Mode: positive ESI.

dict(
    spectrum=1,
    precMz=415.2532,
    ms2=[(133.0842, 100, "C6H13O3+"), (89.0586, 79, "C4H9O2+"), (177.1089, 32), (415.2539, 19, "C18H39O10+ (precursor)"), (353.8785, 8), (327.2002, 6, "C14H31O8+"), (165.0737, 5, "C6H13O5+"), (178.1021, 5), (95.0848, 5, "C7H11+"), (109.0604, 5), (162.0640, 5), (371.2260, 5, "C16H35O9+"), (186.8839, 5), (232.0744, 5), (354.1154, 5), (203.0290, 4), (87.0397, 4), (207.1121, 4)]
)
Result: [M+H]+ of C18H38O10, probably Nonaethylene glycol, OCCOCCOCCOCCOCCOCCOCCOCCOCCO. This scan alone may not settle the call. (p = 0.74). RT 1.7 min.
Candidates for C18H38O10 [M+H]+, with the chance of each: 74% Nonaethylene glycol, OCCOCCOCCOCCOCCOCCOCCOCCOCCO | 3% OCCOCCOCCOCC(COCCO)COCCOCCOCCO | 3% OCCOCCOCCOCCOCCOCC(O)CCC(CO)(CO)CO | 20% something else

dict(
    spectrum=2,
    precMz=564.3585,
    ms2=[(547.3325, 100), (133.0852, 78, "C6H13O3+"), (89.0582, 58, "C4H9O2+"), (177.1113, 41, "C8H17O4+"), (564.3575, 40, "C24H54NO13+ (precursor)"), (548.3316, 17), (221.1375, 13, "C10H21O5+"), (265.1621, 7, "C12H25O6+"), (503.3073, 7), (549.3370, 6), (353.2197, 6), (87.0428, 6, "C4H7O2+"), (134.0882, 6), (90.0631, 5), (175.0961, 4, "C8H15O4+")]
)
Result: C24H50O13, seen as [M+NH4]+; assigned to dodecaethylene glycol, OCCOCCOCCOCCOCCOCCOCCOCCOCCOCCOCCOCCO. Likely class: Organooxygen compounds. (p = 0.97). RT 2.4 min.
Candidates for C24H50O13 [M+NH4]+, with the chance of each: 97% dodecaethylene glycol, OCCOCCOCCOCCOCCOCCOCCOCCOCCOCCOCCOCCO | 3% something else

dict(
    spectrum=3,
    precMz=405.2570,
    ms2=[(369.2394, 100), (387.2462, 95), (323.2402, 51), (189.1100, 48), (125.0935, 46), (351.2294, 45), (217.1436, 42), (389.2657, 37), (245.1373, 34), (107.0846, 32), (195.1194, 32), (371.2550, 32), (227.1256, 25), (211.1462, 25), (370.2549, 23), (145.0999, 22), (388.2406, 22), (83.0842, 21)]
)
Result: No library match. No confident formula. Fragments with one fitting formula: 145.0999 C11H13+, 107.0846 C8H11+, 83.0842 C6H11+. RT 3.0 min.

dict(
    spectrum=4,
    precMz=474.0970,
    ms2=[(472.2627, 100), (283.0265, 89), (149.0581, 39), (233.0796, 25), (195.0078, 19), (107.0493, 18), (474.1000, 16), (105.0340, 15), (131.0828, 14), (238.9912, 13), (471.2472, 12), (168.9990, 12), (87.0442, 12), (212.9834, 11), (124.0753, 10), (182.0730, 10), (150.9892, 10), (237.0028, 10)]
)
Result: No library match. No confident formula. Fragments with one fitting formula: 124.0753 C7H10NO+, 107.0493 C7H7O+, 87.0442 C4H7O2+. RT 2.6 min.

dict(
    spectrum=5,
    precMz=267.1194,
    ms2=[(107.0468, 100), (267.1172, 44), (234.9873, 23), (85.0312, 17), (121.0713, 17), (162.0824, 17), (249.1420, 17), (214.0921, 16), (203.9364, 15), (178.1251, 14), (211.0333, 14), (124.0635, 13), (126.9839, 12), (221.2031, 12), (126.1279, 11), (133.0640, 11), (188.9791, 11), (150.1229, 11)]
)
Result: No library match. No confident formula. RT 2.7 min.

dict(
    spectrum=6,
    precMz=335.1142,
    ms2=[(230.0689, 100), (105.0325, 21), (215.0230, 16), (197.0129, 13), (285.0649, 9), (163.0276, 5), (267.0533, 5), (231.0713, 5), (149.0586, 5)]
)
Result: Reads as metal adduct ion. (p = 0.66). RT 2.5 min.

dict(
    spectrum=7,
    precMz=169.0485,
    ms2=[(169.0480, 100, "C8H9O4+ (precursor)"), (141.0530, 83, "C7H9O3+"), (111.0061, 24, "C5H3O3+"), (126.0308, 17, "C6H6O3+•"), (109.0278, 14, "C6H5O2+"), (154.0282, 8), (124.0160, 7), (127.0432, 6), (139.0386, 5, "C7H7O3+"), (124.0451, 5), (84.0775, 5), (141.0859, 5), (153.0182, 4), (111.0464, 4)]
)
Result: Likely formula C8H8O4 ([M+H]+, ion C8H9O4+). (p = 0.83). RT 0.6 min.

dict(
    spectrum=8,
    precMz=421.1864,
    ms2=[(149.0586, 100, "C9H9O2+"), (105.0331, 29, "C7H5O+"), (211.0961, 15, "C11H15O4+"), (150.0597, 9)]
)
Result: Ion formula probably C22H29O8+. (p = 0.83). RT 2.5 min.
Candidates for C11H14O4 [2M+H]+, with the chance of each: 30% 2-(2-Hydroxyethoxy)ethyl benzoate, O=C(OCCOCCO)c1ccccc1 | 70% something else

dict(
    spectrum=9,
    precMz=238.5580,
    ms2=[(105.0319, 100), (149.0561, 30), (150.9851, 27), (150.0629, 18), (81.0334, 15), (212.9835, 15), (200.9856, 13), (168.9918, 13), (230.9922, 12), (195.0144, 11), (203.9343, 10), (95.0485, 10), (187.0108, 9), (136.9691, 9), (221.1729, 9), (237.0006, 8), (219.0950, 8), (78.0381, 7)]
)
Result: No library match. No confident formula. RT 2.6 min.

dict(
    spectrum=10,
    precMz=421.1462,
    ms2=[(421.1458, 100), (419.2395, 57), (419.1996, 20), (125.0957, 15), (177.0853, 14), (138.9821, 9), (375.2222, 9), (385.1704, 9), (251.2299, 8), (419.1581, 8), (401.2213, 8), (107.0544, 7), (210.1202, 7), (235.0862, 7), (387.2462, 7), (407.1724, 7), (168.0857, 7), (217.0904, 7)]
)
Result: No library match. No confident formula. Fragments with one fitting formula: 125.0957 C8H13O+. RT 2.9 min.

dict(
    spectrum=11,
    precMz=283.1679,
    ms2=[(107.0484, 100, "C7H7O+"), (283.1676, 17, "C19H23O2+ (precursor)"), (190.1276, 13), (189.1245, 12), (108.0487, 8), (281.2148, 5), (184.0703, 5), (241.0914, 5), (84.0813, 5), (281.0851, 4)]
)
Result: Likely formula C19H22O2 ([M+H]+, ion C19H23O2+). (p = 0.73). RT 2.8 min.

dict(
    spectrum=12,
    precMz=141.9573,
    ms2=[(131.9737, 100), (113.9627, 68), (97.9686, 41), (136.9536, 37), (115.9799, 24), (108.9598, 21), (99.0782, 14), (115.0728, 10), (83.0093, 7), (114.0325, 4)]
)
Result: Reads as inorganic or metal-containing ion. (p = 0.80). RT 0.6 min.

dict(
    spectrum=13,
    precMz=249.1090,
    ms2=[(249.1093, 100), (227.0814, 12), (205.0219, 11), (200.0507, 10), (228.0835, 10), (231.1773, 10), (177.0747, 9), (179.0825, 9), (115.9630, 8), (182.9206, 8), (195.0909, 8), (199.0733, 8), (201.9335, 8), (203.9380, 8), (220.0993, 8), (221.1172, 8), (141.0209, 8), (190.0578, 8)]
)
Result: Ion formula probably C12H18NaO4+. RT 2.9 min.

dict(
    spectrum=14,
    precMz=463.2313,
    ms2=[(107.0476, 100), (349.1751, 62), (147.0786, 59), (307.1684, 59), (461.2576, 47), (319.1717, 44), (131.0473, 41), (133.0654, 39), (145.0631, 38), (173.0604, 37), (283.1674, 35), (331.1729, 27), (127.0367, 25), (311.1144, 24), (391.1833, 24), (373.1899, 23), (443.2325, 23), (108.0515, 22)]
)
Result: Tentatively OCC1OC(OC(CCCCc2ccc(O)cc2)CCc2ccc(O)cc2)C(O)C(O)C1O or a related isomer (C25H34O8, [M+H]+). RT 2.9 min.

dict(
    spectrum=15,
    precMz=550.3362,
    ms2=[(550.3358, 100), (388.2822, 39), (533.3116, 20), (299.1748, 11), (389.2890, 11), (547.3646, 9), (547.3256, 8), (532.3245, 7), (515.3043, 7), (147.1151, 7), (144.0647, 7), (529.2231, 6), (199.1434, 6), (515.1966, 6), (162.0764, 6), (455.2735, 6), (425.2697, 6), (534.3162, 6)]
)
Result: Ion formula probably C30H48NO8+. RT 3.1 min.

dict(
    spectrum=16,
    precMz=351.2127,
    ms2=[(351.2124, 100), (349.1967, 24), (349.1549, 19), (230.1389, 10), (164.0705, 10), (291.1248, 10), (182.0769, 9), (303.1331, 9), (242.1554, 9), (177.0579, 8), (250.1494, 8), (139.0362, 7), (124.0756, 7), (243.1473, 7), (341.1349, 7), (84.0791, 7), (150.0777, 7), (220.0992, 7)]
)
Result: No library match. No confident formula. Fragments with one fitting formula: 124.0756 C7H10NO+, 84.0791 C5H10N+. RT 2.7 min.

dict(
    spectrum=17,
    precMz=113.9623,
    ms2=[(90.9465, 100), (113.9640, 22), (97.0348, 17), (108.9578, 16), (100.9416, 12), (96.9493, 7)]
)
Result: Reads as iron adduct ion (FeC2H4NO+). This scan alone may not settle the call. (p = 0.86). RT 1.3 min.

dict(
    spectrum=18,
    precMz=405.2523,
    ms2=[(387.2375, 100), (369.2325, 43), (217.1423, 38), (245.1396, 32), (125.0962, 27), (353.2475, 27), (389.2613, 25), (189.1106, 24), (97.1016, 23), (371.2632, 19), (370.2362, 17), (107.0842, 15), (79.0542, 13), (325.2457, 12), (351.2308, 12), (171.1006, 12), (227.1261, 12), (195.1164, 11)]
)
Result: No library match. No confident formula. Mass differences fit H2S to 371.2632. Fragments with one fitting formula: 171.1006 C9H15O3+, 107.0842 C8H11+, 79.0542 C6H7+. RT 3.0 min.

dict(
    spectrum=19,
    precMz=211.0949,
    ms2=[(149.0588, 100, "C9H9O2+"), (105.0324, 40, "C7H5O+"), (106.0342, 12), (105.0711, 8), (107.0860, 6), (157.9977, 5), (121.1021, 5), (95.0850, 4, "C7H11+")]
)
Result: [M+H]+ of C11H14O4; best candidate, uncertain: 2-(2-Hydroxyethoxy)ethyl benzoate, O=C(OCCOCCO)c1ccccc1. This scan alone may not settle the call. (p = 0.57). RT 2.9 min.
Candidates for C11H14O4 [M+H]+, with the chance of each: 57% 2-(2-Hydroxyethoxy)ethyl benzoate, O=C(OCCOCCO)c1ccccc1 | 43% something else

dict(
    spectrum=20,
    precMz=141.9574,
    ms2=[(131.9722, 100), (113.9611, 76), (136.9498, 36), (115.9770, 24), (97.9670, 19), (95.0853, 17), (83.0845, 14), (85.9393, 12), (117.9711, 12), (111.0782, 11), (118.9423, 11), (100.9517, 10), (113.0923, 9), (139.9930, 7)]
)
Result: Reads as inorganic or metal-containing ion. (p = 0.80). RT 1.2 min.

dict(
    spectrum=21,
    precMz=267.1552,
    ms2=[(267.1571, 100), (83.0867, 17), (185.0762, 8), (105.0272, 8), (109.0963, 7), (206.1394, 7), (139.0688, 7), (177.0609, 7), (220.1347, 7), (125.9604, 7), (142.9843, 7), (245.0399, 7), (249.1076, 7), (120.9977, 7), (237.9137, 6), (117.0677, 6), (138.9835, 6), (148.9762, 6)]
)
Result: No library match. No confident formula. RT 2.0 min.

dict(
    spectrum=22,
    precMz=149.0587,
    ms2=[(149.0598, 100, "C9H9O2+ (precursor)"), (105.0333, 66, "C7H5O+"), (77.0382, 10, "C6H5+"), (87.0425, 8), (103.0505, 8)]
)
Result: Tentatively Cinnamic acid, O=C(O)C=Cc1ccccc1 or a related isomer (C9H8O2, [M+H]+). (p = 0.52). RT 2.9 min.
Candidates for C9H8O2 [M+H]+, with the chance of each: 48% Cinnamic acid, O=C(O)C=Cc1ccccc1 | 4% Vinyl benzoate, C=COC(=O)c1ccccc1 | 48% something else

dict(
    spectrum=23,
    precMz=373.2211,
    ms2=[(211.1666, 100, "C13H23O2+"), (109.1005, 26, "C8H13+"), (166.0892, 23), (193.1605, 22), (175.1484, 22), (107.0490, 19, "C7H7O+"), (137.0947, 19, "C9H13O+"), (283.0288, 19), (212.1685, 15), (119.0846, 15, "C9H11+"), (135.1168, 14, "C10H15+"), (105.0349, 14), (177.1126, 13), (151.1068, 13), (121.0991, 12), (150.9852, 12, "C3H3O7+"), (228.0957, 11), (109.0696, 10)]
)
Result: Likely formula C19H32O7 ([M+H]+, ion C19H33O7+). Likely class: Fatty Acyls. (p = 0.84). RT 2.6 min.

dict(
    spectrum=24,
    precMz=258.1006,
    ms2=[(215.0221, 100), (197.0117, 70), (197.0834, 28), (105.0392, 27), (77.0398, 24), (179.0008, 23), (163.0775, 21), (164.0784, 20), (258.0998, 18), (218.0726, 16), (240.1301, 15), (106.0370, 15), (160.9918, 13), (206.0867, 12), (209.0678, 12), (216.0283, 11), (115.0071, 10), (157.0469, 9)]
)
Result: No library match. No confident formula. RT 3.0 min.

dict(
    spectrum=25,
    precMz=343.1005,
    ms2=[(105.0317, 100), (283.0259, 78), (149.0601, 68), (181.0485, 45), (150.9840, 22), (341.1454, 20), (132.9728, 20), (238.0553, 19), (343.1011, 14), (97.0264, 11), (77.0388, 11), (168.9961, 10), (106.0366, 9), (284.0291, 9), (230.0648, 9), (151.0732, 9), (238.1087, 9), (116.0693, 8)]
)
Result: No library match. No confident formula. Fragments with one fitting formula: 116.0693 C5H10NO2+, 77.0388 C6H5+. RT 2.6 min.

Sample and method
Sample origin: Homo sapiens
MS platform: maXis
Study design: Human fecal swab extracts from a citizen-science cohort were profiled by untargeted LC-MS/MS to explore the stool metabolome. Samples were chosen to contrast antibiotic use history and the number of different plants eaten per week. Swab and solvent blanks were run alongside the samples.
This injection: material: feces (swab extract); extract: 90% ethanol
Title: AMG 500 09202016
